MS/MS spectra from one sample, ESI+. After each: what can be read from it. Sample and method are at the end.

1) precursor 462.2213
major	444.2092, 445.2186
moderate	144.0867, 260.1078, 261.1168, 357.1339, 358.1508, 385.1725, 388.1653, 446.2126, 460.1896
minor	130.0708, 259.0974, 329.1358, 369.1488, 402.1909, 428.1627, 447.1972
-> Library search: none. No formula scored well. Precursor loses H2O to 444.2092. Eluted at 12.0 min.

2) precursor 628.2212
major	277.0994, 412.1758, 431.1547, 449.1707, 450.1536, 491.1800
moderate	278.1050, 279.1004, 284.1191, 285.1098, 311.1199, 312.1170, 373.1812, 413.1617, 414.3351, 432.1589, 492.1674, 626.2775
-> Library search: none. Candidate ion formulas, none certain: C35H34NO10+, score 0.09. Eluted at 12.1 min.

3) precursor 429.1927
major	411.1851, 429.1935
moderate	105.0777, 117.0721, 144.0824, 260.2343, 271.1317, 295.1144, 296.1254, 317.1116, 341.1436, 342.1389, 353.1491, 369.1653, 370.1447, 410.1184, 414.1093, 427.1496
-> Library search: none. Candidate ion formulas, none certain: C22H26FN4O4+, score 0.16. Eluted at 12.2 min.

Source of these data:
Species: Micromonospora craterilacus
Mass spectrometer: micrOTOF-Q II
Study design: Marine bacterial isolates were grown in A1 liquid medium and extracted with ethyl acetate for molecular networking. The runs cover different isolates plus a medium control.
Preparation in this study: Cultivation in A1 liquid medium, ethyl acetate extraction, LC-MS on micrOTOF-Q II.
Material: culture extract
Medium: A1 liquid medium
Extract: ethyl acetate
Title: Dataset Creation from GNPS Molcular Networking - LOTE03
